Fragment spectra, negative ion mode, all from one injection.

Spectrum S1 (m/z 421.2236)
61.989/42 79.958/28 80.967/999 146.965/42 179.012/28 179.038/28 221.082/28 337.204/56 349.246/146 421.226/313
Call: Best ion formula, uncertain: C20H37O7S-. This scan alone may not settle the call. Some main peaks are unassigned, so the spectrum may be mixed. Eluted at 0.4 min.

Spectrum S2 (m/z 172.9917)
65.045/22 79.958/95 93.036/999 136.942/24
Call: Ion formula C6H5O4S-; adduct and structure open. This scan alone may not settle the call. Eluted at 0.4 min.

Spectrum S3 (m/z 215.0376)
42.999/36 76.968/36 79.960/180 106.040/180 115.014/144 121.065/797(C8H9O- loss of CH2O3S) 135.043/108 135.082/999(C9H11O- loss of SO3) 143.051/180 201.055/72
Call: Best ion formula, uncertain: C9H11O4S-. This scan alone may not settle the call. Confidence 0.77. Eluted at 0.4 min.

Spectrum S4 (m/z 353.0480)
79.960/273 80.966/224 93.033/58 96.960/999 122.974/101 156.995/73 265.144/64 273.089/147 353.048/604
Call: Reads as inorganic or metal-containing ion. Confidence 0.80. The spectrum may be mixed. Eluted at 0.4 min.

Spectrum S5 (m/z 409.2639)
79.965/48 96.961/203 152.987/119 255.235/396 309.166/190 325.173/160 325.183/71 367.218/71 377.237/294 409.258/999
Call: Losses from the precursor: CH4O to 377.237, C3H6 to 367.218. Formula: undetermined. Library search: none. Eluted at 0.4 min.

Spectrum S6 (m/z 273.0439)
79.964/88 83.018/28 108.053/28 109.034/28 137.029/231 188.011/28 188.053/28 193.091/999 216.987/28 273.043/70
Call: Ion formula C11H13O6S-; adduct and structure open. This scan alone may not settle the call. Some main peaks are unassigned, so the spectrum may be mixed. Eluted at 0.4 min.

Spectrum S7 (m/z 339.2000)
183.012/91(C8H7O3S-) 197.025/6 275.239/5(C19H31O- loss of O2S) 339.199/999(C19H31O3S- (precursor))
Call: Likely formula C19H32O3S ([M-H]-, ion C19H31O3S-). Confidence 0.83. Eluted at 0.4 min.
Chance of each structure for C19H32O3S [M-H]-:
4-tridecan-3-ylbenzenesulfonic acid, CCCCCCCCCCC(CC)c1ccc(S(=O)(=O)O)cc1 0.14
4-tridecylbenzenesulfonic acid, CCCCCCCCCCCCCc1ccc(S(=O)(=O)O)cc1 0.06
4-(5-methyldodecan-3-yl)benzenesulfonic acid, CCCCCCCC(C)CC(CC)c1ccc(S(=O)(=O)O)cc1 0.04
none of these 0.76

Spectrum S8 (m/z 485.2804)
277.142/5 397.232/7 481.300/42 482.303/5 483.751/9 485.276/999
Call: Best ion formula, uncertain: C22H45O9S-. This ion alone may not settle the call. Eluted at 0.4 min.

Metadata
Organism: Homo sapiens
MS platform: ABI Sciex 6600 TripleTOF
Genotype: circLARP2 knockout
Strain: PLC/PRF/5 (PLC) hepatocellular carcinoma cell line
Material: Cultured cells
Sample: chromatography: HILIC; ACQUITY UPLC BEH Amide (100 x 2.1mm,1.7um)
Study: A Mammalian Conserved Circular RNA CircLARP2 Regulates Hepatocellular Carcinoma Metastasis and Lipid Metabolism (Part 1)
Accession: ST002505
